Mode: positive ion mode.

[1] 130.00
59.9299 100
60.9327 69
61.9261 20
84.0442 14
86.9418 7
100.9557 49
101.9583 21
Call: Likely inorganic or metal-containing ion. It comes off at 753 s.

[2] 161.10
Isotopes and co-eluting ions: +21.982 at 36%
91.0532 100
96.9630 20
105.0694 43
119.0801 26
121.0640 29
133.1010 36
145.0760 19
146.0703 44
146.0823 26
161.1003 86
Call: Likely inorganic or metal-containing ion. This scan alone may not settle the call. It comes off at 752 s.

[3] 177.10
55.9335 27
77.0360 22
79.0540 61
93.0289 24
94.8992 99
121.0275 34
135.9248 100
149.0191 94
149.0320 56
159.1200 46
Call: Likely inorganic or metal-containing ion. This scan alone may not settle the call. It comes off at 753 s.

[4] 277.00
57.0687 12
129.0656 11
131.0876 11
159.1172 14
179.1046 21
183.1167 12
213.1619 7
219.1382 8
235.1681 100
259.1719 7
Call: Not annotated. It comes off at 753 s.

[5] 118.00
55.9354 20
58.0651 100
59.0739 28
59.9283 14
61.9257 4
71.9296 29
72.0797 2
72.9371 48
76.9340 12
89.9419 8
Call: Likely inorganic or metal-containing ion. It comes off at 753 s.

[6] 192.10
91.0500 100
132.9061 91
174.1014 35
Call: Likely inorganic or metal-containing ion. This scan alone may not settle the call. It comes off at 752 s.

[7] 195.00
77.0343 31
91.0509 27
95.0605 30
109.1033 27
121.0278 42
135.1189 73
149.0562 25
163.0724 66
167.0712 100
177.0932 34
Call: Unknown. It comes off at 753 s.

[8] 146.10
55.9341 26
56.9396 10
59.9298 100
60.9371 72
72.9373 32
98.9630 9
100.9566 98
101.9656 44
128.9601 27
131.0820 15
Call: Likely inorganic or metal-containing ion. It comes off at 752 s.

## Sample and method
Source: Mus musculus
Mass spectrometer: ABI Sciex 5600 TripleTOF
Study design: Mouse serum tryptophan metabolites were measured to test whether their levels depend on AHR and CYP1A1 expression. Serum from wild type, Ahr heterozygous and Ahr knockout mice on chow was compared, and wild type mice with or without PCB126 exposure were also compared.
This injection: material: serum; genotype: wild type; treatment: none (chow diet); chromatography: Reversed phase; ACQUITY UPLC BEH C18 (100 x 2.1mm,1.7um)
Dataset: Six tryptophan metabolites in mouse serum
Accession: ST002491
